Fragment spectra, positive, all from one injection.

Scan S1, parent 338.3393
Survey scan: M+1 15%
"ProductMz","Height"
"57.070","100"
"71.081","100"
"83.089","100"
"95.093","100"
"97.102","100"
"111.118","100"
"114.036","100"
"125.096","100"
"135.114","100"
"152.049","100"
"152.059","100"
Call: Best ion formula, uncertain: C22H44NO+. Some main peaks are unassigned, so the spectrum may be mixed. It comes off at 413 s.

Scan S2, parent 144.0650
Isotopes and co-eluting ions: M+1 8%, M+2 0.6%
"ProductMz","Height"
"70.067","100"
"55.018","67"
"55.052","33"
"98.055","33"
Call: Best ion formula, uncertain: C6H10NO3+. A better scan would help confirm this. Some main peaks are unassigned, so the spectrum may be mixed. It comes off at 412 s.

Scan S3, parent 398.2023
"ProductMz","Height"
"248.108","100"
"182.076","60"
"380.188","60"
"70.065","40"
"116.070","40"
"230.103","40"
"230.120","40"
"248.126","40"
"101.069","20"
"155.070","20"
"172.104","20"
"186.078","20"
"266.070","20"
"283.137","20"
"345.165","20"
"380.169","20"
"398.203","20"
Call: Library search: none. No confident formula. By mass alone: 116.070 C5H10NO2+, 70.065 C4H8N+. Often a marker: 70.065 (proline immonium); isomers are possible. The spectrum may be mixed. It comes off at 409 s.

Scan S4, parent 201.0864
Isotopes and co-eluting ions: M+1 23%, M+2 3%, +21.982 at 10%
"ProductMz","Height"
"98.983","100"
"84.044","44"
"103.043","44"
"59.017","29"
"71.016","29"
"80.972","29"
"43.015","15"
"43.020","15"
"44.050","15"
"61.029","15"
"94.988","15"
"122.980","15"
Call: The ion is C8H13N2O4+. Another ion of the same compound would help confirm this. Some main peaks are unassigned, so the spectrum may be mixed. It comes off at 415 s.

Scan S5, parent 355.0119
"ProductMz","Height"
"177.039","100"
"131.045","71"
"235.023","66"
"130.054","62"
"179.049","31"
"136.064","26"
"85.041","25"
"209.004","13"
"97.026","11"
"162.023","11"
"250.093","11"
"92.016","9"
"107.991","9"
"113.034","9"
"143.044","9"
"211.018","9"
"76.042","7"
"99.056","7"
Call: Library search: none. No confident formula. By mass alone: 143.044 C5H7N2O3+, 99.056 C4H7N2O+, 85.041 C3H5N2O+. It comes off at 414 s.

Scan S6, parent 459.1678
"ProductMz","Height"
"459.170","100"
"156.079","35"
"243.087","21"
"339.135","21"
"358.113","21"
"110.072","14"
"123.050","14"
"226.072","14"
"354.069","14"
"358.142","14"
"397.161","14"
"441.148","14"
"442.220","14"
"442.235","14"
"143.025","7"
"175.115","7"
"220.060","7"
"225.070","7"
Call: [2M+Na]+ of C8H14N2O5, probably CC(NC(=O)CCC(N)C(=O)O)C(=O)O. Class: Carboxylic acids and derivatives. Another ion of the same compound would help confirm this. Confidence 0.76. It comes off at 411 s.
Fragment ions: 110.072 C5H8N3+; 225.070 C6H13N2O7+; 226.072 C10H12NO5+; 339.135 C10H24N2NaO9+; 358.142 C11H24N3O10+; 459.170 C16H28N4NaO10+ precursor

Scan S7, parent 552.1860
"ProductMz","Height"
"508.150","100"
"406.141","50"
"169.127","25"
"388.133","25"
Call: Best ion formula, uncertain: C20H35NNaO15+. A better scan would help confirm this. It comes off at 412 s.

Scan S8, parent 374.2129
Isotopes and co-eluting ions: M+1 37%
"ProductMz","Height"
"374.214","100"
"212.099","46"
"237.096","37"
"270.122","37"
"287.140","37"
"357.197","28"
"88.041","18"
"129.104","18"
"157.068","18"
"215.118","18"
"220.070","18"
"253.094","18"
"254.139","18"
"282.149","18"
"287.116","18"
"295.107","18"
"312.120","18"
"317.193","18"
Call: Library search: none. No confident formula. It comes off at 413 s.

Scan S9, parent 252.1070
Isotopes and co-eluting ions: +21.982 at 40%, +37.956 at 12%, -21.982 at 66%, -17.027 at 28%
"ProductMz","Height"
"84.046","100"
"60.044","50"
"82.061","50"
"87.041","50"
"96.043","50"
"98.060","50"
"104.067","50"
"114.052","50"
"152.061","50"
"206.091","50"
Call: Best ion formula, uncertain: C9H18NO7+. A better scan would help confirm this. It comes off at 411 s.

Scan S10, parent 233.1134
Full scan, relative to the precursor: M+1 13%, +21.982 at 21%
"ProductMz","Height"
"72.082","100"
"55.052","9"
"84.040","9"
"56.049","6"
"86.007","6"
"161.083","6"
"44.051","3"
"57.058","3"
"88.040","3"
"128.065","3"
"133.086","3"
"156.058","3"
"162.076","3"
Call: [M+H]+ of C9H16N2O5; probably H-val-asp-oh, CC(C)C(N)C(=O)NC(CC(=O)O)C(=O)O or a near isomer. Class: Carboxylic acids and derivatives. Confidence 0.70. It comes off at 411 s.
Structure candidates for C9H16N2O5 [M+H]+, most likely first: 70% H-val-asp-oh, CC(C)C(N)C(=O)NC(CC(=O)O)C(=O)O; 30% other
Fragment ions: 56.049 C3H6N+; 72.082 C4H10N+

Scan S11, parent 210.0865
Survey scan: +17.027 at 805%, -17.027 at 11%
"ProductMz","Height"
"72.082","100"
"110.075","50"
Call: Best ion formula, uncertain: C9H12N3O3+. Another ion of the same compound would help confirm this. It comes off at 413 s.

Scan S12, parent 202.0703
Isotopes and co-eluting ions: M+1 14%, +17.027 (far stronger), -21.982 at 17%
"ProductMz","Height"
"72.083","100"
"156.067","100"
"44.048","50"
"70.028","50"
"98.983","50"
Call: The ion is C8H12NO5+. Another ion of the same compound would help confirm this. Some main peaks are unassigned, so the spectrum may be mixed. It comes off at 412 s.

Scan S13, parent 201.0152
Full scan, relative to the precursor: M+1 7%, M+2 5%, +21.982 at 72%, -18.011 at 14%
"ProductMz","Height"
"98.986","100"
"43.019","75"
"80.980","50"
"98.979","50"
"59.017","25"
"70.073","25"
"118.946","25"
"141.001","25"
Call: Best ion formula, uncertain: C4H10O7P+. Some main peaks are unassigned, so the spectrum may be mixed. It comes off at 411 s.

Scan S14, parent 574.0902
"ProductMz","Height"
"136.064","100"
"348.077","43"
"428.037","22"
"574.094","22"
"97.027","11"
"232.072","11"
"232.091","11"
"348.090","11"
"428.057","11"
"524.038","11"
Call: C16H26N5O14P2+; most likely C16H25N5O14P2 as [M+H]+. No structure assigned. Confidence 0.72. The spectrum may be mixed. It comes off at 409 s.
Structure candidates for C16H25N5O14P2 [M+H]+, most likely first: 22% CC1OC(OP(=O)(O)OP(=O)(O)OCC2OC(n3cnc4c(N)ncnc43)C(O)C2O)C(O)C(O)C1O; 18% Nc1ncnc2c1ncn2C1OC(COP(=O)(O)OP(=O)(O)C2OC(CO)C(O)C(O)C2O)C(O)C1O; 8% COC1OC(COP(=O)(O)OP(=O)(O)OCC2OC(n3cnc4c(N)ncnc43)C(O)C2O)C(O)C1O; 8% CC(OP(=O)(OCC1OC(n2cnc3c(N)ncnc32)C(O)C1O)OP(=O)(O)O)C(O)C(O)C(O)C=O; 44% other
Fragment ions: 232.091 C8H14N3O5+; 428.037 C10H16N5O10P2+; 574.094 C16H26N5O14P2+ precursor

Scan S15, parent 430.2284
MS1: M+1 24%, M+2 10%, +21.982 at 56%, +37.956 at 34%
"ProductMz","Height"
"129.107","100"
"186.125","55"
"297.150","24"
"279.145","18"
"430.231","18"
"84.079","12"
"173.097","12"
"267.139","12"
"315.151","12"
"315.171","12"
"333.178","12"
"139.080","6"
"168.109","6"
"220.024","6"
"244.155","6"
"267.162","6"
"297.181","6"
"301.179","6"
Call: The ion is C18H32N5O7+. A better scan would help confirm this. It comes off at 412 s.

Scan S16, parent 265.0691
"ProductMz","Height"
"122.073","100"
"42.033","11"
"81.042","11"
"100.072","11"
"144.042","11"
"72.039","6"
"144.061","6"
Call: [M+K]+ of C9H14N4O3, probably Carnosine, NCCC(=O)NC(Cc1cnc[nH]1)C(=O)O. Class: Peptidomimetics. Another ion of the same compound would help confirm this. Confidence 0.81. It comes off at 415 s.
Fragment ions: 42.033 C2H4N+; 144.042 C4H11KNO2+

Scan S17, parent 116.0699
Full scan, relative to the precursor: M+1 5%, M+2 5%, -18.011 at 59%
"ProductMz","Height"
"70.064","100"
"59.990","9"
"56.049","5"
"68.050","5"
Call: The ion is C5H10NO2+. It comes off at 412 s.

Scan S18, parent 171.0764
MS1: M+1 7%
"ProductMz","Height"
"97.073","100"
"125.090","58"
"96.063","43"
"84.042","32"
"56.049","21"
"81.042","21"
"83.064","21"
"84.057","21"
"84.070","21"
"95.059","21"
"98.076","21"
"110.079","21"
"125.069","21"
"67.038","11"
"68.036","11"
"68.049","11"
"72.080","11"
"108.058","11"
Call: Best ion formula, uncertain: C7H11N2O3+. A better scan would help confirm this. It comes off at 412 s.

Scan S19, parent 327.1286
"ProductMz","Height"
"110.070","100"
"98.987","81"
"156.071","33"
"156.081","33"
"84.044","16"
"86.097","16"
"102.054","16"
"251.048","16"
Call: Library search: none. No confident formula. By mass alone: 156.081 C11H10N+, 102.054 C4H8NO2+, 86.097 C5H12N+, 84.044 C4H6NO+. Often a marker: 86.097 (leucine or isoleucine immonium), 84.044 (glutamate or glutamine fragment); isomers are possible. The spectrum may be mixed. It comes off at 408 s.

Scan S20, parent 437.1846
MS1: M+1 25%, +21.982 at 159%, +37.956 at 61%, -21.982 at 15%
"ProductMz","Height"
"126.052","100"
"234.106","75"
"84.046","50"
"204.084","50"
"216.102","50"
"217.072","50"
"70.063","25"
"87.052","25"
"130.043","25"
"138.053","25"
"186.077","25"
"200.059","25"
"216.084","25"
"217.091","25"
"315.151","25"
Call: Best ion formula, uncertain: C16H29N4O10+. Another ion of the same compound would help confirm this. Confidence 0.57. It comes off at 412 s.
Fragment ions: 84.046 C4H6NO+; 186.077 C8H12NO4+; 216.084 C4H14N3O7+; 216.102 C13H14NO2+; 315.151 C9H23N4O8+

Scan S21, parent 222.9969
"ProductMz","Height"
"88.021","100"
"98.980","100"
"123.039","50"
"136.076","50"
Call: The ion is C4H9NaO7P+. Another ion of the same compound would help confirm this. Some main peaks are unassigned, so the spectrum may be mixed. The spectrum may be mixed. It comes off at 411 s.

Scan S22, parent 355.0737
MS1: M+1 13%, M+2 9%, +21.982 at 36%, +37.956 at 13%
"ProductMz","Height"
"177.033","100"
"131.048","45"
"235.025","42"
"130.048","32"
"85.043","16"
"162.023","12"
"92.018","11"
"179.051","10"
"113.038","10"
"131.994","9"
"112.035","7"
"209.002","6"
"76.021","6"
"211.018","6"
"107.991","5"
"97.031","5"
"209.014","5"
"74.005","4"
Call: [M+H]+ of C10H18N4O6S2; a weak lead is Cys-Gly disulfide, NC(CSSCC(N)C(=O)NCC(=O)O)C(=O)NCC(=O)O or something close to it. Class: Carboxylic acids and derivatives. Confidence 0.59. It comes off at 416 s.
Structure candidates for C10H18N4O6S2 [M+H]+, most likely first: 59% Cys-Gly disulfide, NC(CSSCC(N)C(=O)NCC(=O)O)C(=O)NCC(=O)O; 41% other
Fragment ions: 76.021 C2H6NS+; 92.018 C2H6NOS+; 162.023 C5H8NO3S+; 177.033 C5H9N2O3S+; 209.002 C8H5N2O3S+; 211.018 C8H7N2O3S+

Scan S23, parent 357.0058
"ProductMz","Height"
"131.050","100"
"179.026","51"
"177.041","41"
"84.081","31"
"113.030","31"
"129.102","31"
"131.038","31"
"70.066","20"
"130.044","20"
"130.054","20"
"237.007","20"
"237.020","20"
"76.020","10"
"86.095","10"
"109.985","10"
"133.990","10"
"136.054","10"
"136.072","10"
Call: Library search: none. No confident formula. By mass alone: 84.081 C5H10N+, 70.066 C4H8N+. Often a marker: 84.081 (lysine or pipecolate immonium), 70.066 (proline immonium); isomers are possible. The spectrum may be mixed. It comes off at 414 s.

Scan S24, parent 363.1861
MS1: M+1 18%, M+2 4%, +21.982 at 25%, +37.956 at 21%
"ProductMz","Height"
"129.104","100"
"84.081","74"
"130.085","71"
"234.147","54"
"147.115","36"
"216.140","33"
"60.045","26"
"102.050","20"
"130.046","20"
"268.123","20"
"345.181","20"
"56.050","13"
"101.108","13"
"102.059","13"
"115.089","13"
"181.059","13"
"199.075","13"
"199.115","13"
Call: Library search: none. No confident formula. By mass alone: 101.108 C5H13N2+, 84.081 C5H10N+, 60.045 C2H6NO+, 56.050 C3H6N+. Often a marker: 84.081 (lysine or pipecolate immonium); isomers are possible. It comes off at 415 s.

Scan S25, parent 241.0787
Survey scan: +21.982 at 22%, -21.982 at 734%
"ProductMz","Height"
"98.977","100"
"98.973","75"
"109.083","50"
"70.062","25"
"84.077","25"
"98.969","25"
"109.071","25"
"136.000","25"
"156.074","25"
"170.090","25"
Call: The ion is C8H14N2NaO5+. Another ion of the same compound would help confirm this. Some main peaks are unassigned, so the spectrum may be mixed. It comes off at 412 s.

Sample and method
Organism: Homo sapiens
Instrument: ABI Sciex 6600 TripleTOF
Study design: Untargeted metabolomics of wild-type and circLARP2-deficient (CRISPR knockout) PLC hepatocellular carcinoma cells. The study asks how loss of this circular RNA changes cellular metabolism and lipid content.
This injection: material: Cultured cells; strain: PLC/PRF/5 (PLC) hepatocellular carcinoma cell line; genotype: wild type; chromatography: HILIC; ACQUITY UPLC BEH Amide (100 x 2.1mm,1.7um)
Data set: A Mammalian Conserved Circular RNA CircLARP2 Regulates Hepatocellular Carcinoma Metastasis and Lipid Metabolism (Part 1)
